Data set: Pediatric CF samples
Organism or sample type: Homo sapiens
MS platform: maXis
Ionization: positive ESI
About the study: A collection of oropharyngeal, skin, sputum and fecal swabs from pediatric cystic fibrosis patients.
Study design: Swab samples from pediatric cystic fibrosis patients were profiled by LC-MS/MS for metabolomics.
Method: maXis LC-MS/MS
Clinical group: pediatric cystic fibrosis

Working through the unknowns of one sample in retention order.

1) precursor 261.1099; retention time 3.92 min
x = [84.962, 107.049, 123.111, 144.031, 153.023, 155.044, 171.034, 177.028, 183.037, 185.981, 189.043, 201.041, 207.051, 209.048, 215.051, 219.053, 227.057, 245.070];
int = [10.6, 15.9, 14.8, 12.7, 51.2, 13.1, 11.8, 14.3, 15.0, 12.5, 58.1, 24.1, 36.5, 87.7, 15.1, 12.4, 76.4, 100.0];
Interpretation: By mass alone: 107.049 C7H7O+.

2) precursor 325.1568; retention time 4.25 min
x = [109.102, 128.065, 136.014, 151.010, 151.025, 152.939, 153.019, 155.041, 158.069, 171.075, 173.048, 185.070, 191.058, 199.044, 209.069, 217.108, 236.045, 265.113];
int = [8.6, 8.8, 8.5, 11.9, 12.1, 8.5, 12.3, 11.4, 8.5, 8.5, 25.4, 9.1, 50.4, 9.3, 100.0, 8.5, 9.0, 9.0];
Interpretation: By mass alone: 171.075 C7H11N2O3+.

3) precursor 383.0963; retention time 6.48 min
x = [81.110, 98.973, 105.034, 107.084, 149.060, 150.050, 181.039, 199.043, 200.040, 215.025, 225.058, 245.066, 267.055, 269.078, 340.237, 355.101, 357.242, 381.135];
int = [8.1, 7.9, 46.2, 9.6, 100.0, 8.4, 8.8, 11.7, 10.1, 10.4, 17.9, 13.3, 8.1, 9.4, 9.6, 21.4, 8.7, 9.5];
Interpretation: Mass differences fit CO to 355.101.

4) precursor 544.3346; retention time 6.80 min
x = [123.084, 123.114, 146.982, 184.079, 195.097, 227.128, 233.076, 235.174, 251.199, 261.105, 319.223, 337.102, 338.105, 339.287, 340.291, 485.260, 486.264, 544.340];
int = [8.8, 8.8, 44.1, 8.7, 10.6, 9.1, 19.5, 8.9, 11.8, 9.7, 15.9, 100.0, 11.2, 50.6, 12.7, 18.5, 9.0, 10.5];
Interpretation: Mass differences fit C3H9N to 485.260. Composition C26H52NNaO7P+; not identified further. This scan alone may not settle the call.

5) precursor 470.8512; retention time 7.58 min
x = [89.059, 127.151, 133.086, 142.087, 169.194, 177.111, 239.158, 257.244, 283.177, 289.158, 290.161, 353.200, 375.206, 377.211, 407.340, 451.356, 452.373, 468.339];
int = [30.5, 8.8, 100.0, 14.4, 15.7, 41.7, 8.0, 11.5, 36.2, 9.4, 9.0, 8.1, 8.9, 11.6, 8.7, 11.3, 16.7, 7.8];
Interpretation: By mass alone: 169.194 C12H25+, 133.086 C6H13O3+, 89.059 C4H9O2+. Often a marker: 133.086 (polyethylene glycol unit), 89.059 (polyethylene glycol unit); isomers are possible.

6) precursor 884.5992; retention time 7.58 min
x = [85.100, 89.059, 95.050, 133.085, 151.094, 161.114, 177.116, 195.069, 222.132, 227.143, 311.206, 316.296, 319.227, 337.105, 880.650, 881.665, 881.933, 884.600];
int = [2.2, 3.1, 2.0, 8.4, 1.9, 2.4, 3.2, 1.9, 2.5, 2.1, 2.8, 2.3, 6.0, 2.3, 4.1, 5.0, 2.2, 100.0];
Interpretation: By mass alone: 89.059 C4H9O2+, 85.100 C6H13+. Often a marker: 89.059 (polyethylene glycol unit); isomers are possible.

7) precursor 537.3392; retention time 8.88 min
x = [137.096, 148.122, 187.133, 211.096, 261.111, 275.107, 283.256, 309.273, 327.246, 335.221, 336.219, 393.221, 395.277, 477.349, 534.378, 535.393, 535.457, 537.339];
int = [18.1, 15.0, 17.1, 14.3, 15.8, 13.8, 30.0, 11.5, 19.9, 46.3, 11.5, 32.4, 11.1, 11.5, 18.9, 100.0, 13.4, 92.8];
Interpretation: By mass alone: 137.096 C9H13O+.

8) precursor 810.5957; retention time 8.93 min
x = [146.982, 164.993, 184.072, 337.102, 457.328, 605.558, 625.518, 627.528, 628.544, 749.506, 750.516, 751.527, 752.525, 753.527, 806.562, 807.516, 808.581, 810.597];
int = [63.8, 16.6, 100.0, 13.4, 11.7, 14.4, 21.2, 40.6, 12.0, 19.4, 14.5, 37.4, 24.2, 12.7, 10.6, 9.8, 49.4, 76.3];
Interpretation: Likely formula C46H84NO8P ([M+H]+, ion C46H85NO8P+). This scan alone may not settle the call.

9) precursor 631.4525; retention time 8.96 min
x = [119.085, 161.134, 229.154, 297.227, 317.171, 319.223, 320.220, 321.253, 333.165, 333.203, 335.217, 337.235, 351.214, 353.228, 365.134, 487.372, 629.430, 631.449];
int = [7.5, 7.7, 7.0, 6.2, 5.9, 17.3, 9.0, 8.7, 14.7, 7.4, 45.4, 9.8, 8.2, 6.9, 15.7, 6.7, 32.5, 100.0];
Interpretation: Fragments: 335.217 C18H32NaO4+, 319.223 C18H32NaO3+. Best ion formula, uncertain: C36H64NaO7+.

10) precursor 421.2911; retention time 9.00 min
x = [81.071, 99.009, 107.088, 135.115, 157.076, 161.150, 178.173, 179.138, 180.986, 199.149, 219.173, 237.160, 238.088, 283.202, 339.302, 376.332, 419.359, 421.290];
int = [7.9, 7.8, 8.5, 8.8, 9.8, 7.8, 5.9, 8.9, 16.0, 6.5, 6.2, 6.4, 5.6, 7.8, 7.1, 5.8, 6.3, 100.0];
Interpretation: Best ion formula, uncertain: C23H42NaO5+. This ion alone may not settle the call.

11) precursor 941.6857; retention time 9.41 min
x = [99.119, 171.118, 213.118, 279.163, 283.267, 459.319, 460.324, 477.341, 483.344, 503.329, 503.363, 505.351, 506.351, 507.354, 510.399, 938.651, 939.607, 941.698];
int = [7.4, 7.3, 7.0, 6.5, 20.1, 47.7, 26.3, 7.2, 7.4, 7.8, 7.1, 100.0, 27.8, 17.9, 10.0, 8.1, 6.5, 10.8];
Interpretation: Unassigned.

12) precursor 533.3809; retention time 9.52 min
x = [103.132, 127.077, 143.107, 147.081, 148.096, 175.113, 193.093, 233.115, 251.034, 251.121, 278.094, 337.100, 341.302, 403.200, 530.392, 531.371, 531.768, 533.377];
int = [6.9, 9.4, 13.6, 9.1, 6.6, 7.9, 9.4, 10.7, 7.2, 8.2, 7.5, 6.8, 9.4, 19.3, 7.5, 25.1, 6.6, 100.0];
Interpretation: By mass alone: 148.096 C6H14NO3+, 143.107 C8H15O2+.

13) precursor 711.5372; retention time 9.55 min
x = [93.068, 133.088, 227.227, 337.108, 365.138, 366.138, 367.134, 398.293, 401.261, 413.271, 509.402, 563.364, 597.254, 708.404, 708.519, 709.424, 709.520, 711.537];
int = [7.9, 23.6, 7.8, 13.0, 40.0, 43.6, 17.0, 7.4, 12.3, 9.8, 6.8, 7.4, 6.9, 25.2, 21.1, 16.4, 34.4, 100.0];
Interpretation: Unknown.

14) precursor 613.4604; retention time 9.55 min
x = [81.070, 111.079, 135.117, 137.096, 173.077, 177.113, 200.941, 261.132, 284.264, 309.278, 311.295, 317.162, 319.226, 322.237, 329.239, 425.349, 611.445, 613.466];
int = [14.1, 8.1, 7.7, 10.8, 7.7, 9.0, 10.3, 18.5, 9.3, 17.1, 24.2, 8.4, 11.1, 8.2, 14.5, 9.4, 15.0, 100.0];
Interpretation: By mass alone: 137.096 C9H13O+, 135.117 C10H15+, 81.070 C6H9+.

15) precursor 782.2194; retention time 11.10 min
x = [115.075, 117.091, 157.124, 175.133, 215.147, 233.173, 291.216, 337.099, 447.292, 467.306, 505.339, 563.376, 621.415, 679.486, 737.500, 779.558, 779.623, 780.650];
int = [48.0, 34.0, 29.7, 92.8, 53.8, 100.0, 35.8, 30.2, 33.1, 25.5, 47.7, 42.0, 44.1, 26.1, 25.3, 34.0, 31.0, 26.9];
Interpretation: By mass alone: 117.091 C6H13O2+, 115.075 C6H11O2+.

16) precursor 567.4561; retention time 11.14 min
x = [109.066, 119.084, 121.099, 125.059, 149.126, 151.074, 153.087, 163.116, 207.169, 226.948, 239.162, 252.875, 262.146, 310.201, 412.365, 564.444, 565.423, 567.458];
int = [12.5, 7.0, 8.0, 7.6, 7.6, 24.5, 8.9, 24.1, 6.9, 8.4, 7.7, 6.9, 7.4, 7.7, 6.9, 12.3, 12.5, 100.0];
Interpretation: By mass alone: 125.059 C7H9O2+, 119.084 C9H11+.

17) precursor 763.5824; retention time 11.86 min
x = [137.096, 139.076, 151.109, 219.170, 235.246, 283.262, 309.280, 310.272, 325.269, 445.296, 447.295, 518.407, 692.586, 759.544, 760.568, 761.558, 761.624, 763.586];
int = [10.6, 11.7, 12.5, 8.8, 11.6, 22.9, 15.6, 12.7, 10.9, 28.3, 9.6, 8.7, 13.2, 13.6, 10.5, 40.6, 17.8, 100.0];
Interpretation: Unknown.

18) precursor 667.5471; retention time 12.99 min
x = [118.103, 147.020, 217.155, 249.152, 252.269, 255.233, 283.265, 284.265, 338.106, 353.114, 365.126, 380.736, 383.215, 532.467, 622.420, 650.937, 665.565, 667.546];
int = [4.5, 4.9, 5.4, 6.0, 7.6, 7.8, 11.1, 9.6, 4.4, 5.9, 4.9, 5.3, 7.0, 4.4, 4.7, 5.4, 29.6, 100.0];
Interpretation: No annotation.

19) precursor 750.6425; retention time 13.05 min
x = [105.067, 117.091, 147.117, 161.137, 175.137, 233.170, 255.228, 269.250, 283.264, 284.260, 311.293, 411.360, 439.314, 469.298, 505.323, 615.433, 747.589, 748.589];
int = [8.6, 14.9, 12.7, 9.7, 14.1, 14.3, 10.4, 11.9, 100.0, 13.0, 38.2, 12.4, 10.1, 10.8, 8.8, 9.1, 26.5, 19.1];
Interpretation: By mass alone: 147.117 C11H15+, 117.091 C6H13O2+.
